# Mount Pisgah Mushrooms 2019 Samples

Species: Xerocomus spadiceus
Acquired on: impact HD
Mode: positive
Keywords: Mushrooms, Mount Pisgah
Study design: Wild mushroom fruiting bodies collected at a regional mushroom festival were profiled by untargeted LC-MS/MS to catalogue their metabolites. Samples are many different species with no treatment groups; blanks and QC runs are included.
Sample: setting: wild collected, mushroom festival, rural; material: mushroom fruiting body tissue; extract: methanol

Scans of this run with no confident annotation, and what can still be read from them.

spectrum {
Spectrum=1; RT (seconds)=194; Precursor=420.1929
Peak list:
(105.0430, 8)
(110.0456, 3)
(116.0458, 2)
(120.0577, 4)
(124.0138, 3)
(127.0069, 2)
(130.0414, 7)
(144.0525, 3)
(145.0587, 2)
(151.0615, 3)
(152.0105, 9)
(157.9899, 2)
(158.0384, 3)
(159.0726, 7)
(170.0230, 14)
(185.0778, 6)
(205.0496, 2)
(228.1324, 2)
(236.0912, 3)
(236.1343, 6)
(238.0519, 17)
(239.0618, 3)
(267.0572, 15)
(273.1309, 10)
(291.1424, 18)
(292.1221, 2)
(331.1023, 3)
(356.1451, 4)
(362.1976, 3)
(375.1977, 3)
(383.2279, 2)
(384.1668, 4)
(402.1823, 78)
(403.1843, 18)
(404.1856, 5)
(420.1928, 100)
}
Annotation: Mass differences fit H2O to 402.1823. Best ion formula, uncertain: C24H26N3O4+. Estimated probability 0.57.

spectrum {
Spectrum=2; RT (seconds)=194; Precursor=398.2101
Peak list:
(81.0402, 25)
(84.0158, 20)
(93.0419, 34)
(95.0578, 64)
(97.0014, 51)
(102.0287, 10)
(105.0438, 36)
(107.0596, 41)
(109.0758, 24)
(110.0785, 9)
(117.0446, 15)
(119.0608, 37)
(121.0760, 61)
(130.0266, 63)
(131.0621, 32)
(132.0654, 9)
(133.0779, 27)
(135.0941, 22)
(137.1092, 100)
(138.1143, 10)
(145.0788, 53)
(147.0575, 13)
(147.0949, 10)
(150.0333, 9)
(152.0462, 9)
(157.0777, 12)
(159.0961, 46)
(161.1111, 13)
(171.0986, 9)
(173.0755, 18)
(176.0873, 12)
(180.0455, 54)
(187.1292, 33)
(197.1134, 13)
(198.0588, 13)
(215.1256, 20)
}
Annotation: Fragments with one fitting formula: 121.0760 C7H9N2+, 119.0608 C7H7N2+, 117.0446 C7H5N2+, 109.0758 C6H9N2+, 107.0596 C6H7N2+, 105.0438 C6H5N2+. No confident formula. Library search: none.

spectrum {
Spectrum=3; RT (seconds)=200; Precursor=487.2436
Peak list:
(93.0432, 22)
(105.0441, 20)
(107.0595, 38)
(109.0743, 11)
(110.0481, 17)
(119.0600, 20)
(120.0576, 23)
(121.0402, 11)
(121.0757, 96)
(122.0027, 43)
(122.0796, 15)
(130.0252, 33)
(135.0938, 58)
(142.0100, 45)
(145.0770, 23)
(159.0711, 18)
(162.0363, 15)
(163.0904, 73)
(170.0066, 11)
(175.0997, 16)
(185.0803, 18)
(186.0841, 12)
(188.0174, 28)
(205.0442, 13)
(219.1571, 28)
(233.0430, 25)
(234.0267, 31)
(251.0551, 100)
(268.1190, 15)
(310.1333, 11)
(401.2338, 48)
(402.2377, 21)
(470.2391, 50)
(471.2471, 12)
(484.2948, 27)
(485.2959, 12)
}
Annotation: Fragments with one fitting formula: 121.0757 C7H9N2+, 119.0600 C7H7N2+, 107.0595 C6H7N2+, 105.0441 C6H5N2+. No confident formula. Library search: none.

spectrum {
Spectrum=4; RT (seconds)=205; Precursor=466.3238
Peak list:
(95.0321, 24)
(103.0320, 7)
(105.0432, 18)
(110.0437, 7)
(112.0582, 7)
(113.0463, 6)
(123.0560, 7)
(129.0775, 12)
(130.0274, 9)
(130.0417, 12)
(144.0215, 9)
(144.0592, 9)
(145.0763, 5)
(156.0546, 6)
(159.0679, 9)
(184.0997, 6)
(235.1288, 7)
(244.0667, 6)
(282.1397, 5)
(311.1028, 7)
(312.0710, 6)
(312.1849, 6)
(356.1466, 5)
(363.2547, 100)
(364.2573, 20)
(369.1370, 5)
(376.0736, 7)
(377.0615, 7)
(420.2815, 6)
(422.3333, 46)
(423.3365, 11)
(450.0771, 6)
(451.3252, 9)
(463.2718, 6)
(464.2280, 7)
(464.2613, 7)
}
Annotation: Mass differences fit CO2 to 422.3333. Fragments with one fitting formula: 145.0763 C9H9N2+. No confident formula. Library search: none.

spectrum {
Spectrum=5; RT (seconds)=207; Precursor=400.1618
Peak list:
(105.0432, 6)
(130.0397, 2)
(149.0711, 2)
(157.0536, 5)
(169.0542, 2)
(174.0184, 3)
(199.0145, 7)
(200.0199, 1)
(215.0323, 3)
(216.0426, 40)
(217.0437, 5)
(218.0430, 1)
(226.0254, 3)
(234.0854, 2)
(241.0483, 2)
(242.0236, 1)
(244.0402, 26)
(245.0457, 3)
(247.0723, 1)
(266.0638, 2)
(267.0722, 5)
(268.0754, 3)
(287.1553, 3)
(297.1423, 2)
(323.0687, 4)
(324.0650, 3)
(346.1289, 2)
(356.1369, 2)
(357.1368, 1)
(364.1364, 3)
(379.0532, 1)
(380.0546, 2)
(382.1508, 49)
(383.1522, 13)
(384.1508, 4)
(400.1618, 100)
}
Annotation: Mass differences fit H2O to 382.1508. No confident formula. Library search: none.

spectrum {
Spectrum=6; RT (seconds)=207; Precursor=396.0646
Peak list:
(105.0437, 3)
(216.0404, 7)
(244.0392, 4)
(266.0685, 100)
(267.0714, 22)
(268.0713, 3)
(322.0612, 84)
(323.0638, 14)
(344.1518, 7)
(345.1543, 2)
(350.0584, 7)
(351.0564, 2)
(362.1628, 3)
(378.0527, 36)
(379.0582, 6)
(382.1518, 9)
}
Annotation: Mass differences fit H2O to 378.0527. No confident formula. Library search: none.

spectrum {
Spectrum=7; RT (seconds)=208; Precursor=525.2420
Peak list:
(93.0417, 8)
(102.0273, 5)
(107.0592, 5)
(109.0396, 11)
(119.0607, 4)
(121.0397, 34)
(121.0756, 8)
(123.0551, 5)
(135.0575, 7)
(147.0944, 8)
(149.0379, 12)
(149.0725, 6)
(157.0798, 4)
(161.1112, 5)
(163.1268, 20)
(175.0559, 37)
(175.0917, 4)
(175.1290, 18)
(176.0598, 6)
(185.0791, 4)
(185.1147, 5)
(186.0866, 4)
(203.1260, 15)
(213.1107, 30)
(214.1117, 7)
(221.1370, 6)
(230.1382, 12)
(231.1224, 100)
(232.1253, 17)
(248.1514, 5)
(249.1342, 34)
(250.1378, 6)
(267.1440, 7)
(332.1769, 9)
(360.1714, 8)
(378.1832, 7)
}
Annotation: Fragments with one fitting formula: 121.0756 C7H9N2+, 109.0396 C5H5N2O+. No confident formula. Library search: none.

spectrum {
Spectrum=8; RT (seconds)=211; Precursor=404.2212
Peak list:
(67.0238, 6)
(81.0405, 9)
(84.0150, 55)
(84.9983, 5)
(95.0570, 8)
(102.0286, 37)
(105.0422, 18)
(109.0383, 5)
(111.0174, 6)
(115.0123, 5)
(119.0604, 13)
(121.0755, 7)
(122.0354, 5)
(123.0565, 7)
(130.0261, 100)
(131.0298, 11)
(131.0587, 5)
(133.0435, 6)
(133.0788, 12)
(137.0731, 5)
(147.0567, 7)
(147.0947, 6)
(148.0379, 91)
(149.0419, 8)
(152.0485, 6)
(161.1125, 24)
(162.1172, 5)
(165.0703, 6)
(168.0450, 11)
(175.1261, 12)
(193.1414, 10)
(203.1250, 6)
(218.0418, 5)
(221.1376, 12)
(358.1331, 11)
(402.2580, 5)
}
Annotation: Fragments with one fitting formula: 121.0755 C7H9N2+, 119.0604 C7H7N2+. No confident formula. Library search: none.

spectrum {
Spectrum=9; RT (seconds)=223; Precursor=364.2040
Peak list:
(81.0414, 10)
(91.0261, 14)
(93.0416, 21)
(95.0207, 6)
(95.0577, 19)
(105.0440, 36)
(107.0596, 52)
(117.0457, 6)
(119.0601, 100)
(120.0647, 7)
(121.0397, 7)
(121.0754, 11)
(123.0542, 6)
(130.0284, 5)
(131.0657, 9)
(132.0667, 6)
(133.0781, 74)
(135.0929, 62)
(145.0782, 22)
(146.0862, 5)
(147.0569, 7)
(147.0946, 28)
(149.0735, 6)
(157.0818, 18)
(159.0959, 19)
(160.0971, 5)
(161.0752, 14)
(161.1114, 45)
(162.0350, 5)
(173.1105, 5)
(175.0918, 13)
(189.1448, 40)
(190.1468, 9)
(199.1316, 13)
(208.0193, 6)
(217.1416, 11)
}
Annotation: Best ion formula, uncertain: C22H26N3O2+. A better scan would help confirm this. Some main peaks are unassigned, so the spectrum may be mixed.

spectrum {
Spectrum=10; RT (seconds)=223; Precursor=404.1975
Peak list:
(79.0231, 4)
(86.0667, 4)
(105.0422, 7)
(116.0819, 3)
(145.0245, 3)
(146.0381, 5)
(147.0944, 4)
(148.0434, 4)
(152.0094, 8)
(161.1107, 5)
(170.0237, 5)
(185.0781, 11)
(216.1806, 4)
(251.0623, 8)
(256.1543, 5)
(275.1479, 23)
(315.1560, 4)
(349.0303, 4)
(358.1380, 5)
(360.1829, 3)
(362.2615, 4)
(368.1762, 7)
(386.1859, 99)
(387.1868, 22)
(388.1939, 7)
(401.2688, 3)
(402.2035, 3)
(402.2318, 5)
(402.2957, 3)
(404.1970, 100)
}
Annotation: Mass differences fit H2O to 386.1859. Fragment formulas: 386.1859 C24H24N3O2+, 368.1762 C24H22N3O+. Best ion formula, uncertain: C24H26N3O3+. Estimated probability 0.59.

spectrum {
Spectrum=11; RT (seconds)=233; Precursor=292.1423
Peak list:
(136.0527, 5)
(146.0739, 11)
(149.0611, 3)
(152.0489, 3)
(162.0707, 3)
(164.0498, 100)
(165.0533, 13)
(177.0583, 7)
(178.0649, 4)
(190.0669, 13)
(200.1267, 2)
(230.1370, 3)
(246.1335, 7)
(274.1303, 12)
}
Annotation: Mass differences fit H2O to 274.1303. No confident formula. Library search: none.

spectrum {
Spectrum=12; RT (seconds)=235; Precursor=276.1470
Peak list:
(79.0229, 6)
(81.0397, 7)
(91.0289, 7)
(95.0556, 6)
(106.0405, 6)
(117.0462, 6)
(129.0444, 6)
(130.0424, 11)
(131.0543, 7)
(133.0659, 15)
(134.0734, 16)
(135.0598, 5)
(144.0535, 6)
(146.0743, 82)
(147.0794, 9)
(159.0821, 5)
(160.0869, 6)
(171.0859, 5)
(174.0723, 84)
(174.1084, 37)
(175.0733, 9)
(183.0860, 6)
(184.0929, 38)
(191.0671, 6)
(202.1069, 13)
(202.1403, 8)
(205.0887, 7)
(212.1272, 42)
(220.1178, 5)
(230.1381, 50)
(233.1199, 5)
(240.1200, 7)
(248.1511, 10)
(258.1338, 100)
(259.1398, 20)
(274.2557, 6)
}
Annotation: Fragments with one fitting formula: 160.0869 C9H10N3+, 129.0444 C8H5N2+, 91.0289 C5H3N2+. No confident formula. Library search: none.

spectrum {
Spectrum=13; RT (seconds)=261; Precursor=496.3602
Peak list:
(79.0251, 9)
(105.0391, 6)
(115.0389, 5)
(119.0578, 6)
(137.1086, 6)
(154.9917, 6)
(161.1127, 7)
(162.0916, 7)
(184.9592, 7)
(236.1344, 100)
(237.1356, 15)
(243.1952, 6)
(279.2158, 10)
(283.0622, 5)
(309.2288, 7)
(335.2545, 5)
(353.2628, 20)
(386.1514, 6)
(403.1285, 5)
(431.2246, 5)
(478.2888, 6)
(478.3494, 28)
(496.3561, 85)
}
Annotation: Mass differences fit H2O to 478.3494. Fragments with one fitting formula: 115.0389 C5H7O3+. No confident formula. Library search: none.

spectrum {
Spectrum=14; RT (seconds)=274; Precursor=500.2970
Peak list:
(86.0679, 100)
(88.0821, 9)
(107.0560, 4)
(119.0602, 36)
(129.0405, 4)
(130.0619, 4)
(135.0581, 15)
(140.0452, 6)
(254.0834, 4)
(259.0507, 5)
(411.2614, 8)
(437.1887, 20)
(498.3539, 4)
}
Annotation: Fragments with one fitting formula: 140.0452 C5H6N3O2+, 119.0602 C7H7N2+. No confident formula. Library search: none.

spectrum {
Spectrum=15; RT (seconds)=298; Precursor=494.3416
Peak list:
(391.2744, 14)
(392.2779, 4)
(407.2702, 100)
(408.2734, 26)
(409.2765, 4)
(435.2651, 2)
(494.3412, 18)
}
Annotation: Formula candidates: C28H49NO4P+, score 0.43. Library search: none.

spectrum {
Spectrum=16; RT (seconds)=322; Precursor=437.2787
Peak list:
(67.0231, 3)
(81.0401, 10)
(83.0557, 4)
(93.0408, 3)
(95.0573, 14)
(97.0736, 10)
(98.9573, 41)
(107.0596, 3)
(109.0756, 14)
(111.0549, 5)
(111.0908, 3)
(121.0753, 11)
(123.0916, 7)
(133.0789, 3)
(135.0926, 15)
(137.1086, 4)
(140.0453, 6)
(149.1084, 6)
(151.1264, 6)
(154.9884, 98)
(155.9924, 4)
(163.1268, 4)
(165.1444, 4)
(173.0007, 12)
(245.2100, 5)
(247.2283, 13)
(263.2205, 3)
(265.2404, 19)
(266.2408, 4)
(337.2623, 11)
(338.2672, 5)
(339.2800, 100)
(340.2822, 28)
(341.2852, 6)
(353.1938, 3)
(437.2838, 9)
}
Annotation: Fragments with one fitting formula: 140.0453 C5H6N3O2+, 123.0916 C7H11N2+, 121.0753 C7H9N2+, 111.0549 C5H7N2O+, 109.0756 C6H9N2+. No confident formula. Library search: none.
